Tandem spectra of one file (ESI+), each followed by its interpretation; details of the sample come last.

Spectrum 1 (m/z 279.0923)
51.0443 47
52.0464 5
55.0796 2
65.0648 1
69.0186 7
74.0457 2
77.0713 100 C2H9N2O+
78.0754 4
83.0850 1
91.0927 2
95.0439 11
103.0965 3
105.1132 1
107.0464 1
115.1031 2
116.1104 2
128.1169 7 C6H14N3+ (C2HNO7 lost)
129.1216 3
133.0736 2
141.1283 4
142.1365 1
143.1409 2
152.1236 5
153.1335 7
154.1392 1
155.1535 1
157.0859 2
165.1369 2
169.1655 1
170.0983 5
183.1108 2
184.1135 1
ID: Ion formula probably C8H15N4O7+. Confidence 0.78. RT = 1.9 min

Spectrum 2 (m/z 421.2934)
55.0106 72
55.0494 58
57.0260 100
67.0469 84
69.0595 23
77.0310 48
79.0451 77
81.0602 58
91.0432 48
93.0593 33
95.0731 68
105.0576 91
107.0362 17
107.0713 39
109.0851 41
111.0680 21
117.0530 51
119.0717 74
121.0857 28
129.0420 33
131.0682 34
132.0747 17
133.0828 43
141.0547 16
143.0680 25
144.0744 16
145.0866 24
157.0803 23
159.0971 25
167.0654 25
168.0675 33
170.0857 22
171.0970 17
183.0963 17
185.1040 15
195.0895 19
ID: Composition C25H41O5+; not identified further. A better scan would help confirm this. Much of the strong signal is not assigned to this ion. RT = 1.9 min

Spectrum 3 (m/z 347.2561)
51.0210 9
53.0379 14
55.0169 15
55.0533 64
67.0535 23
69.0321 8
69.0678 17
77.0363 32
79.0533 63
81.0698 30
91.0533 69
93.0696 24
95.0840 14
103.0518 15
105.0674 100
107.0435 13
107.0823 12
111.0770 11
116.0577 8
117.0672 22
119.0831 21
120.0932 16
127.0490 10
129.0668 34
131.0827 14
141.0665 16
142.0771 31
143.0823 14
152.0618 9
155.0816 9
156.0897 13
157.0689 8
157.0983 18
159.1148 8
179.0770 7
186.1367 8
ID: C22H35O3+; most likely C22H34O3 as [M+H]+. No structure assigned. Much of the strong signal is not assigned to this ion. RT = 2.0 min

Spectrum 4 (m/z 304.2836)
55.0525 8 C4H7+
56.0489 100 C3H6N+
57.0503 13
57.0700 21 C4H9+
58.0660 19 C3H8N+
60.0441 5 C2H6NO+
61.0446 6
73.0904 5
74.0570 4
88.0739 27 C4H10NO+
89.0806 6
105.0650 5
115.0536 1
ID: C17H38NO3+; most likely C17H37NO3 as [M+H]+. No structure assigned. Confidence 0.75. RT = 2.1 min.
Chance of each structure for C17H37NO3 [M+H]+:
  N,N-bis(2-hydroxyethyl)tridecan-1-amine oxide, CCCCCCCCCCCCC[N+]([O-])(CCO)CCO, p=0.12
  CCCCCCCCCCCC[N+]([O-])(CCO)CCCO (in silico), p=0.03
  none of these, p=0.85

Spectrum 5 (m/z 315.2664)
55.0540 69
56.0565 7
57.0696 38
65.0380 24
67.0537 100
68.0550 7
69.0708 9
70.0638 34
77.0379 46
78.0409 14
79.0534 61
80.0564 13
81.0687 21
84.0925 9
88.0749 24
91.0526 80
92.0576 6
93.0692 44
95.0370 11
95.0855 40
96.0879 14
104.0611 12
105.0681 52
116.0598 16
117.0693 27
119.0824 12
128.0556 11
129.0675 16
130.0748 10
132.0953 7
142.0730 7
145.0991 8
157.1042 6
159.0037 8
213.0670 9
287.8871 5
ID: By mass alone: 95.0855 C7H11+, 88.0749 C4H10NO+, 70.0638 C4H8N+, 69.0708 C5H9+, 57.0696 C4H9+, 55.0540 C4H7+. RT = 2.1 min

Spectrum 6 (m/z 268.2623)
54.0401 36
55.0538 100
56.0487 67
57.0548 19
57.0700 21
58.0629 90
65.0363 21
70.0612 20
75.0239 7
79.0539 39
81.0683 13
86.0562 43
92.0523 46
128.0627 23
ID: C17H34NO+; most likely C17H33NO as [M+H]+. No structure assigned. Much of the strong signal is not assigned to this ion. RT = 2.1 min

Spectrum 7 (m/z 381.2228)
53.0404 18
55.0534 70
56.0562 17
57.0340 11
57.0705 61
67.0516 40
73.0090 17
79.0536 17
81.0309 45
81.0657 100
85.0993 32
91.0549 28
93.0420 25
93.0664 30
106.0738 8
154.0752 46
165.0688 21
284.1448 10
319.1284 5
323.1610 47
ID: By mass alone: 85.0993 C6H13+, 57.0705 C4H9+, 57.0340 C3H5O+, 55.0534 C4H7+. RT = 2.1 min

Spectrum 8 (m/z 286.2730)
52.0306 20
55.0512 25
56.0124 32 C2H2NO+
56.0488 66 C3H6N+
57.0688 84 C4H9+
58.0645 100 C3H8N+
61.0079 39
65.0391 16 C5H5+
77.0139 10
77.0447 24
79.0529 9 C6H7+
87.0462 7
115.0557 32
127.0513 17
142.0717 29
142.0839 12
152.0598 33
214.0677 40
ID: C17H36NO2+; most likely C17H35NO2 as [M+H]+. No structure assigned. Confidence 0.72. RT = 2.1 min

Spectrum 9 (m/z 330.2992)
55.0404 6
55.0545 21 C4H7+
57.0688 100 C4H9+
58.0717 11
66.0481 6
67.0406 10
67.0536 13 C5H7+
69.0476 12
70.0634 42
74.0572 16
77.0354 10
79.0514 10
87.0421 27 C4H7O2+
88.0754 17
91.0549 31 C7H7+
92.0605 18
103.0497 11
105.0679 23
106.0755 9
109.1009 3
115.0494 7
117.0673 14
128.0653 4
129.0653 16
144.0763 13
145.0950 6
156.0905 10
169.0998 3
177.0593 7
179.9979 11
194.1071 6
195.2130 4
ID: Ion formula probably C19H40NO3+. Confidence 0.87. RT = 2.1 min

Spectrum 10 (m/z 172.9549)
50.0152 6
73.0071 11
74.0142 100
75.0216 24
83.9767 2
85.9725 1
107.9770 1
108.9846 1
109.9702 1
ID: Likely inorganic or metal-containing ion. A better scan would help confirm this. Confidence 0.77. RT = 2.1 min

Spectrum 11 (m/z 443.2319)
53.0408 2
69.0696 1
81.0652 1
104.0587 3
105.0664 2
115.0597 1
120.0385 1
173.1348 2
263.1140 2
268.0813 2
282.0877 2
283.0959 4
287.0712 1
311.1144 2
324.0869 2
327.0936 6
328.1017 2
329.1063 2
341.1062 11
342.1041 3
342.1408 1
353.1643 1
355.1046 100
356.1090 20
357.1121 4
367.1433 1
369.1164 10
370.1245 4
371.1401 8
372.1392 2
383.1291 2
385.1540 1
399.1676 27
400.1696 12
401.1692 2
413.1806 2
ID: Composition C28H31N2O3+; not identified further. Much of the strong signal is not assigned to this ion. RT = 2.2 min

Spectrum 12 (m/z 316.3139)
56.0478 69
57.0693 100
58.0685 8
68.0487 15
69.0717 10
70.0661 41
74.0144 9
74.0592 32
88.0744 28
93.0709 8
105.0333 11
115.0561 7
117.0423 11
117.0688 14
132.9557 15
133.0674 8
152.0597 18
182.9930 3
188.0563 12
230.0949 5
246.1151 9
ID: By mass alone: 93.0709 C7H9+, 88.0744 C4H10NO+, 74.0592 C3H8NO+, 70.0661 C4H8N+, 57.0693 C4H9+, 56.0478 C3H6N+. RT = 2.2 min

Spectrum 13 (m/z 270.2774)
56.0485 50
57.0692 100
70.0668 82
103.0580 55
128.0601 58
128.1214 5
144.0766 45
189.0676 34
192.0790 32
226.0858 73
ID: Composition C17H36NO+; not identified further. A better scan would help confirm this. Much of the strong signal is not assigned to this ion. RT = 2.2 min

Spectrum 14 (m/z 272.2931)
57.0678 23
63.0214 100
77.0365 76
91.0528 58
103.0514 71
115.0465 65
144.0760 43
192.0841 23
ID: Ion formula probably C17H38NO+. A better scan would help confirm this. Much of the strong signal is not assigned to this ion. RT = 2.3 min

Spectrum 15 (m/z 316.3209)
55.0415 12
55.0535 30 C4H7+
56.0494 2
57.0692 55 C4H9+
58.0693 13
59.0749 1
62.0556 10
68.0463 14
70.0350 3
70.0646 100 C4H8N+
71.0676 3
71.0851 1
88.0750 4 C4H10NO+
106.0814 5
118.0811 4
ID: [M+H]+ of C19H41NO2; a weak lead is 2-[2-hydroxyethyl(pentadecyl)amino]ethanol, CCCCCCCCCCCCCCCN(CCO)CCO or something close to it. Likely class: Organonitrogen compounds. Confidence 0.55. RT = 2.3 min.
Chance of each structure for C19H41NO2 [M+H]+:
  2-[2-hydroxyethyl(pentadecyl)amino]ethanol, CCCCCCCCCCCCCCCN(CCO)CCO, p=0.55
  none of these, p=0.45

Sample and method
Organism: Antarctic bacteria
Acquired on: Agilent QTOF
Preparation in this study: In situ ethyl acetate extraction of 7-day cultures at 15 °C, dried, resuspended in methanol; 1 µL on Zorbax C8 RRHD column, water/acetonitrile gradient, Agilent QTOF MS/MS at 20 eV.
Medium: CGA
Project: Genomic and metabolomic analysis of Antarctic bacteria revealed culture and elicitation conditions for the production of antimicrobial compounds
